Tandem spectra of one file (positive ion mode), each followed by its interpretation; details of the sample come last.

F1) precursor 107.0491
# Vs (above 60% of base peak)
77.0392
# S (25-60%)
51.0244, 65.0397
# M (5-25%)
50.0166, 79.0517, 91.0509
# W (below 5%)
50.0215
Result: Best ion formula, uncertain: C7H7O+. The call may need more than this one scan. (p = 0.76). Eluted at 18.5 min.
Peak formulas, by exact mass: 65.0397: C5H5+ loss of C2H2O; 77.0392: C6H5+ loss of CH2O

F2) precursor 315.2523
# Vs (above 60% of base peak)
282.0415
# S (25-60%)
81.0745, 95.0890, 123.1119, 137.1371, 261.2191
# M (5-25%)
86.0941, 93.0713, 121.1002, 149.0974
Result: Best ion formula, uncertain: C18H35O4+. Much of the strong signal is not assigned to this ion. Eluted at 18.4 min.

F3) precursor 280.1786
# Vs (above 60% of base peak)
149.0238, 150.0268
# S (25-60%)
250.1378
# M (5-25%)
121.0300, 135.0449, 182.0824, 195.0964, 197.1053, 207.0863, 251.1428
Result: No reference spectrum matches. Formula: undetermined. Eluted at 18.7 min.

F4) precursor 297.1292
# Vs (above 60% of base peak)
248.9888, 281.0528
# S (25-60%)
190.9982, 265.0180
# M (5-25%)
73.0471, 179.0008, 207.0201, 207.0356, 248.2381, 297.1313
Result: Likely siloxane background ion. (p = 0.95). Eluted at 18.5 min.

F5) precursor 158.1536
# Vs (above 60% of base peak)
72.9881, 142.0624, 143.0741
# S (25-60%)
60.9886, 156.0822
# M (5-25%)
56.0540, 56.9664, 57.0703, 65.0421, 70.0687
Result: Best ion formula, uncertain: C9H20NO+. Much of the strong signal is not assigned to this ion. Eluted at 18.2 min.

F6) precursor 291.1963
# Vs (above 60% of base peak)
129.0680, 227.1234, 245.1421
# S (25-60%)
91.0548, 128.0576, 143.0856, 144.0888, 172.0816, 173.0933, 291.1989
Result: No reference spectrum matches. Formula: undetermined. Fragments with one fitting formula: 143.0856 C11H11+, 91.0548 C7H7+. Possible markers: 91.0548 (benzyl or tropylium). Eluted at 18.5 min.

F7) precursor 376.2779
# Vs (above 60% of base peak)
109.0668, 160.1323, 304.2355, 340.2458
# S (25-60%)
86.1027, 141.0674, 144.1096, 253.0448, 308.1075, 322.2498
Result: Best ion formula, uncertain: C20H39O6+. The selected precursor is its M+1 isotope peak. Eluted at 18.7 min.

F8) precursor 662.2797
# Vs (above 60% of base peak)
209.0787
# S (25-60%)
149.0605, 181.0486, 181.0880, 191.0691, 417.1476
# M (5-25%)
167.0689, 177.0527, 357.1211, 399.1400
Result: Best ion formula, uncertain: C33H44NO13+. Eluted at 18.1 min.

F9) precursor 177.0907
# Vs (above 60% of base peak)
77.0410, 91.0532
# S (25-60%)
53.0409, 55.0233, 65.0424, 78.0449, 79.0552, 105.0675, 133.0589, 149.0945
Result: Best ion formula, uncertain: C11H13O2+. The call may need more than this one scan. Much of the strong signal is not assigned to this ion. Eluted at 18.6 min.

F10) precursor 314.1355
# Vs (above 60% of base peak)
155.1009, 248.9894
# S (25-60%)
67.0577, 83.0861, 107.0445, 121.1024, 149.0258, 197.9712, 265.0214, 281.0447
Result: Best ion formula, uncertain: C16H21NNaO4+. Another ion of the same compound would help confirm this. Eluted at 18.3 min.

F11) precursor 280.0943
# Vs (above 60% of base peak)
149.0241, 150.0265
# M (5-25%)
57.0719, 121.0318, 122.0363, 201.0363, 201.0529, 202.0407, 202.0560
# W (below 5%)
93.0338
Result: Composition C15H15NNaO3+; not identified further. Another ion of the same compound would help confirm this. Eluted at 18.0 min.

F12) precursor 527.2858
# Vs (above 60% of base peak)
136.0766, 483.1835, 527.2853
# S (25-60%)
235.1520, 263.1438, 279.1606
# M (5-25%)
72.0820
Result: Best ion formula, uncertain: C28H39N4O6+. (p = 0.55). Eluted at 18.1 min.
Peak formulas, by exact mass: 72.0820: C4H10N+; 136.0766: C8H10NO+; 263.1438: C19H19O+; 527.2853: C28H39N4O6+ (precursor)

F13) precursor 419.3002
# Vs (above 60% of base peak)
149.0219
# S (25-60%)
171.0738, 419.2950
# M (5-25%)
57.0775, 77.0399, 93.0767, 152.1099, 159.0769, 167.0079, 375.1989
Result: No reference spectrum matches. Formula: undetermined. Fragments with one fitting formula: 77.0399 C6H5+. Eluted at 18.2 min.

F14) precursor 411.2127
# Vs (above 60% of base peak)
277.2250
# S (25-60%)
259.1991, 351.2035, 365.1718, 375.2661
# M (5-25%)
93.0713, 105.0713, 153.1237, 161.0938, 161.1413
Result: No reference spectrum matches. Ranked ion formulas (unconfirmed): C19H28N6NaO3+ 0.23. Neutral losses: C2H6O to 365.1718. Fragments with one fitting formula: 161.1413 C6H17N4O+, 105.0713 C8H9+, 93.0713 C7H9+. Eluted at 18.4 min.

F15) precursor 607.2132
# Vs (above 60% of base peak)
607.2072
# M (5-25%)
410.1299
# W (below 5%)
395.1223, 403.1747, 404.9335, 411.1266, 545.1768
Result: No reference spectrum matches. Ranked ion formulas (unconfirmed): C28H35N2O13+ 0.08. Eluted at 18.6 min.

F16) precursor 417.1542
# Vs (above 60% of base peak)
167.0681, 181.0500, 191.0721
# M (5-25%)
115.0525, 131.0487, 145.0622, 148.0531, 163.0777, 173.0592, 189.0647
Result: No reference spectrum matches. Formula: undetermined. Eluted at 18.4 min.

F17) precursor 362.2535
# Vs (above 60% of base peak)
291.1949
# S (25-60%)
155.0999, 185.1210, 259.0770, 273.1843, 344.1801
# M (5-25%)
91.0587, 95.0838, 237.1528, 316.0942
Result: Best ion formula, uncertain: C18H36NO6+. Eluted at 18.4 min.

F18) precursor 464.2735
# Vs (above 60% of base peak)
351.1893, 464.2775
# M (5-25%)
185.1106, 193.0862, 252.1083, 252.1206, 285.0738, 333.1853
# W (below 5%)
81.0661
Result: Best ion formula, uncertain: C22H39N3NaO6+. (p = 0.57). Eluted at 18.5 min.
Peak formulas, by exact mass: 193.0862: C11H13O3+; 351.1893: C16H28N2NaO5+; 464.2775: C22H39N3NaO6+ (precursor)

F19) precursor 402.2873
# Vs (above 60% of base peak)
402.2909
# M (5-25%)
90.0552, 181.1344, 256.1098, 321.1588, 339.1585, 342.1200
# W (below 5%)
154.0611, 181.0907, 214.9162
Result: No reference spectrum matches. Formula: undetermined. Fragments with one fitting formula: 154.0611 C6H8N3O2+, 90.0552 C3H8NO2+. Eluted at 18.1 min.

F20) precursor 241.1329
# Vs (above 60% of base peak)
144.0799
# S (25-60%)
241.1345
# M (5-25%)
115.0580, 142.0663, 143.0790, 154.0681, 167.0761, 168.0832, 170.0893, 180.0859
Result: Likely formula C15H16N2O ([M+H]+, ion C15H17N2O+). Eluted at 18.3 min.

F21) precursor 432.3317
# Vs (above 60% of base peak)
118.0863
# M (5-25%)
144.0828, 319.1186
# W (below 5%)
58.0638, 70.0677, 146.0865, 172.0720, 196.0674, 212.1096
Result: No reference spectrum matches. Ranked ion formulas (unconfirmed): C23H46NO6+ 0.25. Fragments with one fitting formula: 118.0863 C5H12NO2+. Eluted at 18.0 min.

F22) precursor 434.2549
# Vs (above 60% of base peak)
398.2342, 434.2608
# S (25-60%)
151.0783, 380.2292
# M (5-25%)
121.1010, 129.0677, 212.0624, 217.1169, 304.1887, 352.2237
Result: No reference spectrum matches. Formula: undetermined. Neutral losses: 2 H2O to 398.2342. Fragments with one fitting formula: 121.1010 C9H13+. Eluted at 18.1 min.

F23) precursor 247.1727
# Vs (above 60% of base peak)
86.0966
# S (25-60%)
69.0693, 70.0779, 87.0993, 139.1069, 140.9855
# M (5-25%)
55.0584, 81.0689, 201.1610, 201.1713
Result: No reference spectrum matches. Formula: undetermined. Fragments with one fitting formula: 69.0693 C5H9+. Eluted at 18.1 min.

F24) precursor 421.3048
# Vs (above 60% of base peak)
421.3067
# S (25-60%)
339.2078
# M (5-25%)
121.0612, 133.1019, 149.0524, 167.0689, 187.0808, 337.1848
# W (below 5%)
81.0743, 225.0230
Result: Best ion formula, uncertain: C22H42N2NaO4+. Another ion of the same compound would help confirm this. Eluted at 18.6 min.

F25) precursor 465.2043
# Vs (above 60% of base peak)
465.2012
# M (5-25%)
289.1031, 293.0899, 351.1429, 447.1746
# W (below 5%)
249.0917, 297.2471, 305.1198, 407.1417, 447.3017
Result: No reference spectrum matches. Ranked ion formulas (unconfirmed): C23H33N2O6S+ 0.08. Eluted at 18.1 min.

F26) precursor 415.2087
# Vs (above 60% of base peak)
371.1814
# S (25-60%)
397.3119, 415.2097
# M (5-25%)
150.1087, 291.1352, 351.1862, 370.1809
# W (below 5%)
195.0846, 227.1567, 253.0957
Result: Best ion formula, uncertain: C22H32NaO6+. (p = 0.70). Eluted at 18.3 min.
Peak formulas, by exact mass: 371.1814: C20H28NaO5+ loss of C2H4O; 415.2097: C22H32NaO6+ (precursor)

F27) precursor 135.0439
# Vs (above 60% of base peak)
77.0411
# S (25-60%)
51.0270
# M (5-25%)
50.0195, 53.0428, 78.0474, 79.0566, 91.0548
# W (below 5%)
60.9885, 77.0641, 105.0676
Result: Best ion formula, uncertain: C8H7O2+. The call may need more than this one scan. Much of the strong signal is not assigned to this ion. Eluted at 18.5 min.

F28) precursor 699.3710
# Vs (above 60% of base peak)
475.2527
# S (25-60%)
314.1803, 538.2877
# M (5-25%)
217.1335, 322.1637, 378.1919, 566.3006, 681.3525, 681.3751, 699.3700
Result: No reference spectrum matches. Ranked ion formulas (unconfirmed): C41H49F2N4O4+ 0.48. Eluted at 18.0 min.

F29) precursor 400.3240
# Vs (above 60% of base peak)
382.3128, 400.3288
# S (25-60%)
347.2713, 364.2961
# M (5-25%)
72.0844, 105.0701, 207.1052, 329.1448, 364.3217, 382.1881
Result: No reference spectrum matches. Formula: undetermined. Neutral losses: H2O to 382.3128. Fragments with one fitting formula: 105.0701 C8H9+. Eluted at 18.2 min.

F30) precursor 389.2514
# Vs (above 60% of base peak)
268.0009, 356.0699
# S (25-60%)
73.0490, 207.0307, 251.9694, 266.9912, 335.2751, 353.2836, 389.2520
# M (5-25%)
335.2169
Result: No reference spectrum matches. Formula: undetermined. Eluted at 18.0 min.

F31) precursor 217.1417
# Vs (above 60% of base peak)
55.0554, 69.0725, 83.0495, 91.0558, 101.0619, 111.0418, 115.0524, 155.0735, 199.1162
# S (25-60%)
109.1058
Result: Best ion formula, uncertain: C11H21O4+. The call may need more than this one scan. Much of the strong signal is not assigned to this ion. Eluted at 18.5 min.

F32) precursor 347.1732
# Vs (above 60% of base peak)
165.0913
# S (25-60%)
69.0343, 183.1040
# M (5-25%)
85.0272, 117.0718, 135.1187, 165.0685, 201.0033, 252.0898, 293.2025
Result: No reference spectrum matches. Formula: undetermined. Fragments with one fitting formula: 69.0343 C4H5O+. Eluted at 18.6 min.

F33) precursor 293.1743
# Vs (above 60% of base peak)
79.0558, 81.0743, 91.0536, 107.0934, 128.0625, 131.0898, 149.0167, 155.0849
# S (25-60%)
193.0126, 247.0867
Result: Best ion formula, uncertain: C17H25O4+. Eluted at 18.1 min.

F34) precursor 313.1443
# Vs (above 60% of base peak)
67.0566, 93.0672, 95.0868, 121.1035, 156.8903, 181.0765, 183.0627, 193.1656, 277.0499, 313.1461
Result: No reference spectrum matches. Formula: undetermined. Fragments with one fitting formula: 95.0868 C7H11+. Eluted at 18.2 min.

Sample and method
Source given for the study: vinegar
Mass spectrometer: Agilent 5977B,  TripleTOF5600
Material: commercial vinegar
Study: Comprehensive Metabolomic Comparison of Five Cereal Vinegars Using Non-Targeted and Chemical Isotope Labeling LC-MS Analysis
Keywords: GC-MS, LC-MS
